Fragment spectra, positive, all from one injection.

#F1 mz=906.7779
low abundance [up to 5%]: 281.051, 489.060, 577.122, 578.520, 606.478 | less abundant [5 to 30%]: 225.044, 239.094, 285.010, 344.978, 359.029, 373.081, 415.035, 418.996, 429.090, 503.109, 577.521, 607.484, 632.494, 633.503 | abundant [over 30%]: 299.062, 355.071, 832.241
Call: Composition C55H104NO8+; not identified further. A better scan would help confirm this. Observed at 541 s.

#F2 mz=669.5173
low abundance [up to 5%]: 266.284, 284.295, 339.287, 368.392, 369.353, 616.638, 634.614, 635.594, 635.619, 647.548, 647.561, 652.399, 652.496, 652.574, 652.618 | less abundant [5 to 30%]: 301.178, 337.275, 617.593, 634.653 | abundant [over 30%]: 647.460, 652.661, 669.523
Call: Tentative composition C44H70NaO3+. This ion alone may not settle the call. Much of the strong signal is not assigned to this ion. Observed at 550 s.

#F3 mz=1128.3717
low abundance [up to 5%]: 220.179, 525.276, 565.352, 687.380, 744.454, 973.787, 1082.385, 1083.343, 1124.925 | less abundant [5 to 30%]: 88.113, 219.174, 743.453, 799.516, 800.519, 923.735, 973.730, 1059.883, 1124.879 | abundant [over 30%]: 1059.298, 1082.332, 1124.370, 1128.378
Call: Neutral losses: C2H6O to 1082.332. Low-mass fragments fit 88.113 C5H14N+. Observed at 597 s.

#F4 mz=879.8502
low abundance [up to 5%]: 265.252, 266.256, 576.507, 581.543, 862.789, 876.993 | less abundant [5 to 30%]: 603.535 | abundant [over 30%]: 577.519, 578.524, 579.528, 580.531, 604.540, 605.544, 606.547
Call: Tentative composition C56H112NO5+. The selected precursor is its M+1 isotope peak. Observed at 640 s.

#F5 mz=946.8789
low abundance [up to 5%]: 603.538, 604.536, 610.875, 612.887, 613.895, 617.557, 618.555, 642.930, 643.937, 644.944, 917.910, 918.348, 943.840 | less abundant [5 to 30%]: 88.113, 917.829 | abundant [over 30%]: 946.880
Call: Tentative composition C60H116NO6+. Observed at 643 s.

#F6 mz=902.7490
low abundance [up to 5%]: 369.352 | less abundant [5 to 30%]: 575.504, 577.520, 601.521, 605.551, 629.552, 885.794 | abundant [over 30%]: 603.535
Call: Tentative composition C55H100NO8+. Observed at 645 s.

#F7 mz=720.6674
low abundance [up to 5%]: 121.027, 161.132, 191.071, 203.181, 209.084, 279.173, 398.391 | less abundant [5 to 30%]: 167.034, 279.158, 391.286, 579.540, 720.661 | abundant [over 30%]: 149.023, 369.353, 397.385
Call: Fragments: 397.385 C29H49+, 369.353 C27H45+. Tentative composition C49H86NO2+. Observed at 667 s.

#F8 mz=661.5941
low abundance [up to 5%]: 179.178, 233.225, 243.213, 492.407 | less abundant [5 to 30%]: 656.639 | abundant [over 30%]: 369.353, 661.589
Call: A weak lead: CE 17:0, C44H78O2, [M+Na]+. This ion alone may not settle the call. Estimated probability 0.70. Observed at 675 s.

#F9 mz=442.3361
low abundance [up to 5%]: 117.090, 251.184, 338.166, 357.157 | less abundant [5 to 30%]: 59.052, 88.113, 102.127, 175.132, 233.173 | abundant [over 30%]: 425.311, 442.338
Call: Fragment formulas: 425.311 C21H45O8+, 251.184 C12H27O5+, 233.173 C12H25O4+, 175.132 C9H19O3+. Likely PPG (7), CC(O)COC(C)COC(C)COC(C)COC(C)COC(C)COC(C)CO or a close isomer (C21H44O8, [M+NH4]+). Class: Organooxygen compounds. Estimated probability 0.76. Observed at 836 s.
Chance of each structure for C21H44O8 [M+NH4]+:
PPG (7), CC(O)COC(C)COC(C)COC(C)COC(C)COC(C)COC(C)CO (20%)
CC(O)COCC(C)OCC(C)OCC(C)OCC(C)OCC(C)OCC(C)O (7%)
OCCCOCCCOCCCOCCCOCCCOCCCOCCCO (6%)
other (67%)

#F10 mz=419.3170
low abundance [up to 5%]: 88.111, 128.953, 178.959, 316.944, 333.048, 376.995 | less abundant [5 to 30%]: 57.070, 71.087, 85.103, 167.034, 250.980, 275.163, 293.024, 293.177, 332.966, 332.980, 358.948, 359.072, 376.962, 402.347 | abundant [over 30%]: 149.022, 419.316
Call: Ion C26H43O4+, likely [M+H]+ of C26H42O4; structure open. Class: Benzene and substituted derivatives. Estimated probability 0.76. Observed at 842 s.
Chance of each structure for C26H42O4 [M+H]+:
bis(4,6-dimethylheptyl) benzene-1,2-dicarboxylate, CC(C)CC(C)CCCOC(=O)c1ccccc1C(=O)OCCCC(C)CC(C)C (10%)
Diisononyl phthalate, CC(C)CCCCCCOC(=O)c1ccccc1C(=O)OCCCCCCC(C)C (3%)
other (87%)

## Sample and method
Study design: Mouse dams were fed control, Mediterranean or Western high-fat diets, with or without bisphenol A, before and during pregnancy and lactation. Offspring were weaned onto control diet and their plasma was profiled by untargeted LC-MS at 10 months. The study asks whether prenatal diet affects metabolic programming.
Run type: pooled QC
Study: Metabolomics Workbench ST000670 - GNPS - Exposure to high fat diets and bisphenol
